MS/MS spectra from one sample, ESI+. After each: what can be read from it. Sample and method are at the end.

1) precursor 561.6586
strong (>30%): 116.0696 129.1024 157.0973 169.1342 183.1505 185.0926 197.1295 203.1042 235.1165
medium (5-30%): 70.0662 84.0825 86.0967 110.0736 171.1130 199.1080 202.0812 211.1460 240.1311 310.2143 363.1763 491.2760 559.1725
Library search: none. No formula scored well. Small ions: 171.1130 C8H15N2O2+, 169.1342 C9H17N2O+, 157.0973 C7H13N2O2+, 129.1024 C6H13N2O+, 86.0967 C5H12N+. Commonly read as 86.0967 (leucine or isoleucine immonium), though other structures fit. It comes off at 225 s.

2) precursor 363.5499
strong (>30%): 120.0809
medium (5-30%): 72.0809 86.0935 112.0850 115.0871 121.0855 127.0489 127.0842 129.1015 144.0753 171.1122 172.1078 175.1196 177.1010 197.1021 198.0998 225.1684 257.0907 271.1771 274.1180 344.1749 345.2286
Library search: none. No formula scored well. Small ions: 120.0809 C8H10N+, 115.0871 C5H11N2O+, 72.0809 C4H10N+. Commonly read as 120.0809 (phenylalanine immonium), though other structures fit. It comes off at 225 s.

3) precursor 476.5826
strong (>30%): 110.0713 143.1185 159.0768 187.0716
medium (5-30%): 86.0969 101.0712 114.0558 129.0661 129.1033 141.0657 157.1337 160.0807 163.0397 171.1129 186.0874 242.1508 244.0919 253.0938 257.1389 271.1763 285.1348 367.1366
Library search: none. No formula scored well. Small ions: 171.1129 C8H15N2O2+, 159.0768 C6H11N2O3+, 157.1337 C8H17N2O+, 143.1185 C7H15N2O+, 141.0657 C6H9N2O2+, 129.0661 C5H9N2O2+, 110.0713 C5H8N3+, 101.0712 C4H9N2O+, 86.0969 C5H12N+. Commonly read as 110.0713 (histidine immonium), 86.0969 (leucine or isoleucine immonium), though other structures fit. It comes off at 226 s.

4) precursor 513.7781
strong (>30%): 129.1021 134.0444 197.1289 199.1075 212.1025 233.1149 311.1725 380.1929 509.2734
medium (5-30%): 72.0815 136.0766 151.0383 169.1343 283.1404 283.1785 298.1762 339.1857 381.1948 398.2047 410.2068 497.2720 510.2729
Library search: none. No formula scored well. Small ions: 169.1343 C9H17N2O+, 129.1021 C6H13N2O+. It comes off at 226 s.

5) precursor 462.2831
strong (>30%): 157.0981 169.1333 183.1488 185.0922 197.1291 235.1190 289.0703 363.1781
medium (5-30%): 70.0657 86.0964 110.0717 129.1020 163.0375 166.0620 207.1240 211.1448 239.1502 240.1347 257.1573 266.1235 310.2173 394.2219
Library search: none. No formula scored well. Small ions: 129.1020 C6H13N2O+, 86.0964 C5H12N+, 70.0657 C4H8N+. Commonly read as 86.0964 (leucine or isoleucine immonium), 70.0657 (proline immonium), though other structures fit. It comes off at 226 s.

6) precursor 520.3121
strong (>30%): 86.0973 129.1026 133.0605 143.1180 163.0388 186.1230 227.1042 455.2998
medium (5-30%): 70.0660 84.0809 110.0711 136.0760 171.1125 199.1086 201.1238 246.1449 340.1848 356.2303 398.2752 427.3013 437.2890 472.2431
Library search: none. No formula scored well. Small ions: 143.1180 C7H15N2O+, 136.0760 C8H10NO+, 129.1026 C6H13N2O+, 110.0711 C5H8N3+, 84.0809 C5H10N+. Commonly read as 136.0760 (tyrosine immonium), 110.0711 (histidine immonium), 84.0809 (lysine or pipecolate immonium), though other structures fit. It comes off at 227 s.

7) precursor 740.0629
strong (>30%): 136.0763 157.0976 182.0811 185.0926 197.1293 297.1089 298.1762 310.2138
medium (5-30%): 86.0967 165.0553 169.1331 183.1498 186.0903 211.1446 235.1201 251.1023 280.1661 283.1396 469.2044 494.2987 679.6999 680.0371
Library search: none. No formula scored well. Small ions: 157.0976 C7H13N2O2+, 136.0763 C8H10NO+, 86.0967 C5H12N+. Commonly read as 136.0763 (tyrosine immonium), though other structures fit. It comes off at 229 s.

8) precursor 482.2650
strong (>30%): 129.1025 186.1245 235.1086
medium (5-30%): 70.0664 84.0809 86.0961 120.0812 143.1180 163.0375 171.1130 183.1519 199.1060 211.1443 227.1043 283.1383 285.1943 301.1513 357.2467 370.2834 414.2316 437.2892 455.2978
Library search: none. No formula scored well. Small ions: 171.1130 C8H15N2O2+, 143.1180 C7H15N2O+, 129.1025 C6H13N2O+, 120.0812 C8H10N+, 86.0961 C5H12N+, 84.0809 C5H10N+. Commonly read as 120.0812 (phenylalanine immonium), 86.0961 (leucine or isoleucine immonium), though other structures fit. It comes off at 233 s.

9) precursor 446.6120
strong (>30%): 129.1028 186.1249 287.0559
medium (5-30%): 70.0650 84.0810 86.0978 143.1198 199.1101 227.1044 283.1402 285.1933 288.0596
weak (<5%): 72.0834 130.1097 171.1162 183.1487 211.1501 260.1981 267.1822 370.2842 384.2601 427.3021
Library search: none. No formula scored well. Small ions: 129.1028 C6H13N2O+, 84.0810 C5H10N+, 70.0650 C4H8N+. It comes off at 235 s.

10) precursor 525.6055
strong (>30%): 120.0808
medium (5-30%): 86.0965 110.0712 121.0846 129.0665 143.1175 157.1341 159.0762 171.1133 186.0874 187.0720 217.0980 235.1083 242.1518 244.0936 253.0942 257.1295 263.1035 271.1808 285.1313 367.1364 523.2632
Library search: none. No formula scored well. Small ions: 159.0762 C6H11N2O3+, 157.1341 C8H17N2O+, 120.0808 C8H10N+, 110.0712 C5H8N3+, 86.0965 C5H12N+. Commonly read as 120.0808 (phenylalanine immonium), 110.0712 (histidine immonium), though other structures fit. It comes off at 237 s.

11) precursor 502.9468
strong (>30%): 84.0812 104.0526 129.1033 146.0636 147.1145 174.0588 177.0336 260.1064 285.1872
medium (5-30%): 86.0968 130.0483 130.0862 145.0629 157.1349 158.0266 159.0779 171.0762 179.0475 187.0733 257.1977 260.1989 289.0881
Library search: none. No formula scored well. Small ions: 171.0762 C7H11N2O3+, 130.0862 C6H12NO2+, 86.0968 C5H12N+, 84.0812 C5H10N+. Commonly read as 86.0968 (leucine or isoleucine immonium), 84.0812 (lysine or pipecolate immonium), though other structures fit. It comes off at 238 s.

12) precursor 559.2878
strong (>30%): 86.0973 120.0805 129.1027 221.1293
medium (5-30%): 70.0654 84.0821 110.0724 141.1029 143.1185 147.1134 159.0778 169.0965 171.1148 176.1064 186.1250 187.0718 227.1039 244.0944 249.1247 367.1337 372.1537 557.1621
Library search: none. No formula scored well. Small ions: 143.1185 C7H15N2O+, 141.1029 C7H13N2O+, 129.1027 C6H13N2O+, 120.0805 C8H10N+, 70.0654 C4H8N+. Commonly read as 120.0805 (phenylalanine immonium), 70.0654 (proline immonium), though other structures fit. It comes off at 240 s.

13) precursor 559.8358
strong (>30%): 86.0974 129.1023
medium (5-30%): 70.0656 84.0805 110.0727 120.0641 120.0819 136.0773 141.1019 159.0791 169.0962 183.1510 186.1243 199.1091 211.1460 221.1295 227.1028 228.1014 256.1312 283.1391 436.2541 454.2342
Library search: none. No formula scored well. Small ions: 129.1023 C6H13N2O+, 84.0805 C5H10N+, 70.0656 C4H8N+. Commonly read as 70.0656 (proline immonium), though other structures fit. It comes off at 242 s.

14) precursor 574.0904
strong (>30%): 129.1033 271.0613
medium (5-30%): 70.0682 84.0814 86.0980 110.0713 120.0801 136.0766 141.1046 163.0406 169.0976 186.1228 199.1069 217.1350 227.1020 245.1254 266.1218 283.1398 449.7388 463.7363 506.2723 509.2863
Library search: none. No formula scored well. Small ions: 120.0801 C8H10N+, 110.0713 C5H8N3+, 84.0814 C5H10N+. Commonly read as 120.0801 (phenylalanine immonium), though other structures fit. It comes off at 242 s.

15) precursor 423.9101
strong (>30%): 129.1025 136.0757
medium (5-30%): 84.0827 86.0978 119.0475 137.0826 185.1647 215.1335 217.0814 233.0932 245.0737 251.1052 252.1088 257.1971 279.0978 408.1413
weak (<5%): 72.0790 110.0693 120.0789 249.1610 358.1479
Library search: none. No formula scored well. Small ions: 136.0757 C8H10NO+, 129.1025 C6H13N2O+. Commonly read as 136.0757 (tyrosine immonium), though other structures fit. It comes off at 245 s.

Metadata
Source given for the study: food metagenome
Acquired on: maXis
Method: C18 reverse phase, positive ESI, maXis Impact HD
Material: food
Extract: ethanol-water
Study: GFOP - Food - Plate1-26;28
